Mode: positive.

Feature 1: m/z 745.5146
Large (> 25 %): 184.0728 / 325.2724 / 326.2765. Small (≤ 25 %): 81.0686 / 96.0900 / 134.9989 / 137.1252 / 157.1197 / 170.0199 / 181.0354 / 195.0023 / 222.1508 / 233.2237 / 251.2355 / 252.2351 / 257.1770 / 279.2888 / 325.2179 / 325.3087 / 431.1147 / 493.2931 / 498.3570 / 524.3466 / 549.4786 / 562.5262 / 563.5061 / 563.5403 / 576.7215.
Tentative composition C40H75NO9P+. What was isolated is the M+1 isotope of that ion. RT = 9.5 min

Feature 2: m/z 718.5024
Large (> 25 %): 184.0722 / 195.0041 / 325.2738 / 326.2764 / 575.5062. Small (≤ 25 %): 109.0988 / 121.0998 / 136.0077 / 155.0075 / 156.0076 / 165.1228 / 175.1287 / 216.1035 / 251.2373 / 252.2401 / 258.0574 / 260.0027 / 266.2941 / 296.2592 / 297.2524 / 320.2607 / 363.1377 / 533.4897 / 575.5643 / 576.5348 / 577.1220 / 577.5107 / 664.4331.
Tentative composition C38H73NO9P+. Likely class: Glycerophospholipids. RT = 9.2 min.
Assigned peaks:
576.5348 C37H70NO3+
575.5062 C37H67O4+
533.4897 C35H65O3+
325.2738 C20H37O3+
296.2592 C18H34NO2+
251.2373 C17H31O+
195.0041 C5H8O6P+
184.0722 C5H15NO4P+
121.0998 C9H13+

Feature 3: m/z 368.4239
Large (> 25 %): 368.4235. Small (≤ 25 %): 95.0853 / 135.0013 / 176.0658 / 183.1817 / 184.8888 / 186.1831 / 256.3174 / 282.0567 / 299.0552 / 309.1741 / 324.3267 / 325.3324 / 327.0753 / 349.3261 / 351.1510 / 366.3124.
Tentative composition C25H54N+. This scan alone may not settle the call. RT = 9.8 min

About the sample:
Acquired on: maXis
Study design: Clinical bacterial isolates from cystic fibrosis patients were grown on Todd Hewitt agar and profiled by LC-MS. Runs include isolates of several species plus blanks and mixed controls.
Run type: blank
Dataset: CF Strains Todd Hewitt Agar
